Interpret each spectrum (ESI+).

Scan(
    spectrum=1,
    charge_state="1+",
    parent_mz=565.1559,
    data=[(409.091, 100), (379.081, 99), (397.092, 80, "C21H17O8+"), (427.102, 74, "C22H19O9+"), (511.124, 68, "C26H23O11+"), (529.133, 53, "C26H25O12+"), (451.102, 49, "C24H19O9+"), (391.081, 43), (469.113, 42, "C24H21O10+"), (481.113, 40, "C25H21O10+"), (493.114, 38, "C26H21O10+"), (325.071, 37, "C18H13O6+"), (433.092, 35, "C24H17O8+"), (177.055, 35, "C10H9O3+")]
)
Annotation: Composition C26H29O14+; not identified further. Retention 295 s.

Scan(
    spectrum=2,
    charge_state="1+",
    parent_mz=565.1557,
    data=[(379.081, 100), (409.092, 74), (397.092, 70, "C21H17O8+"), (427.103, 59, "C22H19O9+"), (511.123, 55, "C26H23O11+"), (451.102, 42, "C24H19O9+"), (469.111, 41, "C24H21O10+"), (325.070, 41, "C18H13O6+"), (481.114, 38, "C25H21O10+"), (529.134, 38, "C26H25O12+"), (391.081, 37), (457.112, 36, "C23H21O10+"), (493.112, 31, "C26H21O10+"), (433.093, 29, "C24H17O8+")]
)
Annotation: Composition C26H29O14+; not identified further. Retention 298 s.

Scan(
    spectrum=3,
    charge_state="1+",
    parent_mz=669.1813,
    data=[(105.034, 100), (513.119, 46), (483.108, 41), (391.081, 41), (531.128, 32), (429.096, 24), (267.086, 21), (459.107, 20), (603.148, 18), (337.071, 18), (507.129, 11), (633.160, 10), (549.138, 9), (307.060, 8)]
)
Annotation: Mass differences fit 2 H2O to 633.160, C6H10O5 to 507.129. Retention 300 s.

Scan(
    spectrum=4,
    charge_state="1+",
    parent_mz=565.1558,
    data=[(379.081, 100), (409.092, 89), (403.103, 89, "C20H19O9+"), (427.102, 81, "C22H19O9+"), (397.091, 79, "C21H17O8+"), (511.124, 60, "C26H23O11+"), (529.134, 49, "C26H25O12+"), (469.113, 46, "C24H21O10+"), (391.081, 45), (493.113, 41, "C26H21O10+"), (325.070, 40, "C18H13O6+"), (451.103, 40, "C24H19O9+"), (481.114, 40, "C25H21O10+"), (457.113, 33, "C23H21O10+")]
)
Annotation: Composition C26H29O14+; not identified further. Retention 297 s.

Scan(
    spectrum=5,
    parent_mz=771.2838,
    data=[(771.288, 100, "precursor"), (207.065, 87, "C11H11O4+"), (403.102, 31, "C20H19O9+"), (427.102, 24), (385.091, 20), (175.039, 15, "C10H7O3+"), (681.181, 13), (249.076, 12, "C13H13O5+"), (367.081, 12), (313.070, 12, "C17H13O6+"), (651.171, 8), (337.070, 8, "C19H13O6+"), (217.049, 7, "C12H9O4+"), (445.112, 7)]
)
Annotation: Likely formula C37H48O16 ([M+Na]+, ion C37H48NaO16+). This ion alone may not settle the call. Retention 294 s.

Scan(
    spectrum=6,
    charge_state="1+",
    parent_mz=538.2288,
    data=[(341.138, 100, "C20H21O5+"), (137.060, 84, "C8H9O2+"), (359.149, 59, "C20H23O6+"), (323.128, 29), (291.101, 13, "C19H15O3+"), (163.075, 13, "C10H11O2+"), (223.096, 7, "C12H15O4+"), (85.029, 7, "C4H5O2+"), (305.117, 5)]
)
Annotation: [M+NH4]+ of C26H32O11; a weak lead is Matairesinoside, COc1cc(CC2COC(=O)C2Cc2ccc(OC3OC(CO)C(O)C(O)C3O)c(OC)c2)ccc1O or something close to it. Likely class: Lignan glycosides. Retention 299 s.
Chance of each structure for C26H32O11 [M+NH4]+: Matairesinoside, COc1cc(CC2COC(=O)C2Cc2ccc(OC3OC(CO)C(O)C(O)C3O)c(OC)c2)ccc1O (53%) | Styraxlignolide d, COc1cc(CC2C(=O)OCC2Cc2ccc(OC3OC(CO)C(O)C(O)C3O)c(OC)c2)ccc1O (8%) | something else (39%)

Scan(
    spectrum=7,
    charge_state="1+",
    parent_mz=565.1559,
    data=[(379.081, 100), (409.092, 78), (397.092, 69, "C21H17O8+"), (427.102, 61, "C22H19O9+"), (511.123, 60, "C26H23O11+"), (451.101, 51, "C24H19O9+"), (529.133, 51, "C26H25O12+"), (177.054, 50, "C10H9O3+"), (325.070, 50, "C18H13O6+"), (481.112, 47, "C25H21O10+"), (469.115, 46, "C24H21O10+"), (391.081, 43), (493.113, 38, "C26H21O10+"), (349.071, 35)]
)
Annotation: Composition C26H29O14+; not identified further. Retention 294 s.

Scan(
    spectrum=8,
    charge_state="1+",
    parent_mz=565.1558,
    data=[(379.081, 100), (409.091, 96), (397.092, 80, "C21H17O8+"), (427.102, 75, "C22H19O9+"), (511.123, 61, "C26H23O11+"), (529.133, 55, "C26H25O12+"), (391.081, 53), (325.070, 48, "C18H13O6+"), (451.102, 46, "C24H19O9+"), (493.112, 44, "C26H21O10+"), (469.113, 40, "C24H21O10+"), (481.114, 38, "C25H21O10+"), (499.124, 36, "C25H23O11+"), (337.071, 34, "C19H13O6+")]
)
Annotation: Composition C26H29O14+; not identified further. Likely class: Flavonoids. Retention 299 s.

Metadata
Species: Apios americana
MS platform: Orbitrap Fusion
Study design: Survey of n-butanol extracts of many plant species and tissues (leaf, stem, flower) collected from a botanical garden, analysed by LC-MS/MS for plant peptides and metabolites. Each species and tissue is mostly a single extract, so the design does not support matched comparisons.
Setting: botanical garden, adult live plants
Project: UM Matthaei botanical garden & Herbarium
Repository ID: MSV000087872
